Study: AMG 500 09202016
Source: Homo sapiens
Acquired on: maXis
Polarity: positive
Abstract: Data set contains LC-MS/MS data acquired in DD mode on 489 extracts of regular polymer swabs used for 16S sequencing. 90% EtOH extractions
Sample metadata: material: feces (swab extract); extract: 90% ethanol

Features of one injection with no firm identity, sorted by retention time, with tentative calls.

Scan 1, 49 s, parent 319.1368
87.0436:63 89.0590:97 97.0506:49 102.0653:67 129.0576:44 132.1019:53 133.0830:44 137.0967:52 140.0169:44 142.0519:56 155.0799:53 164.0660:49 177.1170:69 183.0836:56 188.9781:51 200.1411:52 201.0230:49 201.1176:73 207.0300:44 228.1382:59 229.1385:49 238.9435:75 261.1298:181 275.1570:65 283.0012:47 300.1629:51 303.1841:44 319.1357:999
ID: Fragments with one fitting formula: 102.0653 C3H8N3O+, 97.0506 C3H5N4+, 89.0590 C4H9O2+, 87.0436 C4H7O2+. Commonly read as 89.0590 (polyethylene glycol unit), though other structures fit.

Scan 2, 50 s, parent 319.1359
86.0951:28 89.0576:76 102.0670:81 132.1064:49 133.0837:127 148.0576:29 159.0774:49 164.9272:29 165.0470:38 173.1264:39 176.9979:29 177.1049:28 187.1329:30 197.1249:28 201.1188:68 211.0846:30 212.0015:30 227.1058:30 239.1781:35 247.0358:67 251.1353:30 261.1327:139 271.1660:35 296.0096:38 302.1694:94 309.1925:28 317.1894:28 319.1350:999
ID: Neutral losses: SO3 to 239.1781.

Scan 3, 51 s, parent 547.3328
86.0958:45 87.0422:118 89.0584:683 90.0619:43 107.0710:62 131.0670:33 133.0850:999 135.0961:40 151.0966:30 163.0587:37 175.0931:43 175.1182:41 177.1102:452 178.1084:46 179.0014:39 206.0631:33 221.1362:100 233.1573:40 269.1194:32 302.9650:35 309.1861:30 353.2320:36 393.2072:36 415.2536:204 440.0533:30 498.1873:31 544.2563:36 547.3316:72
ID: Likely dodecaethylene glycol, OCCOCCOCCOCCOCCOCCOCCOCCOCCOCCOCCOCCO (C24H50O13, [M+H]+). A better scan would help confirm this.
Possible structures for C24H50O13 [M+H]+ (probability): dodecaethylene glycol, OCCOCCOCCOCCOCCOCCOCCOCCOCCOCCOCCOCCO: 0.77; OCCOCCOCCOCCOCCOCCCCOCCOCCOCCOCCOCCOO: 0.05; not listed: 0.18
Peak assignments: 89.0584 C4H9O2+ (piece *CCOCCO); 133.0850 C6H13O3+ (piece *CCOCCOCCO); 547.3316 precursor

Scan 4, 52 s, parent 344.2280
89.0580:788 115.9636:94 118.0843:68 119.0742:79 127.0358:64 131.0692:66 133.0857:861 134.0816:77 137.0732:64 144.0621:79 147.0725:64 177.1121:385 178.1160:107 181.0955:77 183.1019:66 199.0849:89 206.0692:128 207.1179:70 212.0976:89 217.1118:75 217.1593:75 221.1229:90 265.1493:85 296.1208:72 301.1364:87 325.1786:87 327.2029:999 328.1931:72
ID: Ion formula probably C14H34NO8+. A better scan would help confirm this.

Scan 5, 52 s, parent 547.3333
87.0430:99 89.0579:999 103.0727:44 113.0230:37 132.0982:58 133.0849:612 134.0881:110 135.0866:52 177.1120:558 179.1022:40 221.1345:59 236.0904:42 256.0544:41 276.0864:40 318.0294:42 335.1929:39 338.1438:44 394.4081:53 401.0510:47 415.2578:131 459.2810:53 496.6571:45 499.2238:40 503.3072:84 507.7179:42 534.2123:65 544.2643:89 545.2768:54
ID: Composition C24H51O13+; not identified further. A better scan would help confirm this.

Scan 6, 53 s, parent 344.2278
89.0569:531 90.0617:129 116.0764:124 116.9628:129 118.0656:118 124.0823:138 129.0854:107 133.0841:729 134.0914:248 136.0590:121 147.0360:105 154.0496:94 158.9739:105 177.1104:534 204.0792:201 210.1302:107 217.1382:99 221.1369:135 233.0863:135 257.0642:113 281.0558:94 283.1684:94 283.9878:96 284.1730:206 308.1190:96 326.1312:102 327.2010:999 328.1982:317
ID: Ion formula probably C14H34NO8+. Much of the strong signal is not assigned to this ion.

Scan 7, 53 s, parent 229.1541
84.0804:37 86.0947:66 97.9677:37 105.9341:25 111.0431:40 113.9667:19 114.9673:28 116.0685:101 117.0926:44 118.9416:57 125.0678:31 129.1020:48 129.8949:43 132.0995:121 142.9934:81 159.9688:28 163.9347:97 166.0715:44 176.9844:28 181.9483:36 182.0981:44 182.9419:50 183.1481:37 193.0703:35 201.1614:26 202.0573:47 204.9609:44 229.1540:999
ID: Composition C11H21N2O3+; not identified further. A better scan would help confirm this.

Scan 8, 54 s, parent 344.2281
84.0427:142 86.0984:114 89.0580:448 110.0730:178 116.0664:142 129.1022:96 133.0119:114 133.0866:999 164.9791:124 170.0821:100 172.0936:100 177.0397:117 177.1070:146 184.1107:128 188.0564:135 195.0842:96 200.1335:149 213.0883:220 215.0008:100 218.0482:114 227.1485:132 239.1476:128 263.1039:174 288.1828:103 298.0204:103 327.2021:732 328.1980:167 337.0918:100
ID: Ion formula probably C14H34NO8+. A better scan would help confirm this.

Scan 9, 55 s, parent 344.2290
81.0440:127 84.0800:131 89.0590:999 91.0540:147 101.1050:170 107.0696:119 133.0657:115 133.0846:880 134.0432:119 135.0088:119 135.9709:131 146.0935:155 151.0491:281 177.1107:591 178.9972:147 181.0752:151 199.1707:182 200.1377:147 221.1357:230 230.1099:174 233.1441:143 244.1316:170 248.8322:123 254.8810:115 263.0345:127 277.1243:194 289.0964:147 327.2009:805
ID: Neutral losses: NH3 to 327.2009. Fragments with one fitting formula: 151.0491 C7H7N2O2+, 107.0696 C4H11O3+, 91.0540 C7H7+, 89.0590 C4H9O2+, 84.0800 C5H10N+, 81.0440 C4H5N2+. Commonly read as 89.0590 (polyethylene glycol unit), though other structures fit.

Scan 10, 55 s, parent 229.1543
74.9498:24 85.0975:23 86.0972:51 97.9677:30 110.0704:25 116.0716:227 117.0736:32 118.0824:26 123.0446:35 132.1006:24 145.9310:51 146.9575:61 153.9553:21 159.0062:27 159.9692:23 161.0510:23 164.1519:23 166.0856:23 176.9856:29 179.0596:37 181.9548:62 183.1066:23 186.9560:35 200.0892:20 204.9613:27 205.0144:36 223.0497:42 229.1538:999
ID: Composition C11H21N2O3+; not identified further. A better scan would help confirm this.

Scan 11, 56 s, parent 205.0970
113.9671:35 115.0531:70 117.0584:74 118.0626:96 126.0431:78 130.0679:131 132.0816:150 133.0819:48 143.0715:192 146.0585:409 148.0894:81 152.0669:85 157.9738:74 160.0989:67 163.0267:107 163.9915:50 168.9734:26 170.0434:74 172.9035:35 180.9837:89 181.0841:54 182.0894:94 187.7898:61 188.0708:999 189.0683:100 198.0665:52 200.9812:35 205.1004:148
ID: Composition C11H13N2O2+; not identified further. A better scan would help confirm this.

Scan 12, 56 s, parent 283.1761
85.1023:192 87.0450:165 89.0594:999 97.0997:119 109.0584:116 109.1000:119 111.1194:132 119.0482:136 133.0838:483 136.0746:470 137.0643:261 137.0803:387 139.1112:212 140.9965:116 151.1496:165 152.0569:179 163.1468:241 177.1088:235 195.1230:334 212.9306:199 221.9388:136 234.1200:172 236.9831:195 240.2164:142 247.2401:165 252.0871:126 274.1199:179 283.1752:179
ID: Fragments with one fitting formula: 163.1468 C12H19+, 139.1112 C9H15O+, 137.0803 C5H13O4+, 136.0746 C8H10NO+, 119.0482 C8H7O+, 89.0594 C4H9O2+. Commonly read as 136.0746 (tyrosine immonium), 89.0594 (polyethylene glycol unit), though other structures fit. Formula candidates: C13H23N4O3+ (47% of fragment height).

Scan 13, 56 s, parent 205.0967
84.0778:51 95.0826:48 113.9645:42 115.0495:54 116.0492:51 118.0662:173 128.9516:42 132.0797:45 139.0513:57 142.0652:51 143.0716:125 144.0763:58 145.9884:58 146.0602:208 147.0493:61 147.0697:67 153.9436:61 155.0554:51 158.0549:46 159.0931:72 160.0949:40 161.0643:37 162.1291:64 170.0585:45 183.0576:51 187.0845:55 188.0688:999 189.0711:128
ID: Likely formula C11H12N2O2 ([M+H]+, ion C11H13N2O2+). Class: Indoles and derivatives.
Possible structures for C11H12N2O2 [M+H]+ (probability): Tryptophan, NC(Cc1c[nH]c2ccccc12)C(=O)O: 0.36; not listed: 0.64
Peak assignments: 115.0495 C4H7N2O2+ (C7H6 lost); 116.0492 C8H6N+ (C3H7NO2 lost); 132.0797 C9H10N+ (C2H3NO2 lost); 142.0652 C10H8N+ (CH5NO2 lost); 143.0716 C10H9N+•; 146.0602 C9H8NO+ (C2H5NO lost); 170.0585 C11H8NO+ (H2O + NH3 lost); 188.0688 C11H10NO2+ (NH3 lost)

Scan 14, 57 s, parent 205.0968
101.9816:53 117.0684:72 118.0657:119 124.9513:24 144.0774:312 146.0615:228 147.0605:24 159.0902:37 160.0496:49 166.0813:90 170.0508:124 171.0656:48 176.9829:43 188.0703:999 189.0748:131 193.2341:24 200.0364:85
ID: Likely Tryptophan, NC(Cc1c[nH]c2ccccc12)C(=O)O (C11H12N2O2, [M+H]+). A better scan would help confirm this.
Possible structures for C11H12N2O2 [M+H]+ (probability): Tryptophan, NC(Cc1c[nH]c2ccccc12)C(=O)O: 0.87; not listed: 0.13
Peak assignments: 117.0684 C9H9+ (C2H4N2O2 lost); 188.0703 C11H10NO2+ (NH3 lost)

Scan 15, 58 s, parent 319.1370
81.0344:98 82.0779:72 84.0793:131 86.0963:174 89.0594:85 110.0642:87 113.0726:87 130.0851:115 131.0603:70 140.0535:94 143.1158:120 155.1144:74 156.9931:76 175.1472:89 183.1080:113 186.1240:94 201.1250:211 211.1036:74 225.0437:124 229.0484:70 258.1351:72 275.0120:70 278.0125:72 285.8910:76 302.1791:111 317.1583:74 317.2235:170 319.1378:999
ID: Fragments with one fitting formula: 89.0594 C4H9O2+, 86.0963 C5H12N+. Commonly read as 89.0594 (polyethylene glycol unit), 86.0963 (leucine or isoleucine immonium), though other structures fit.
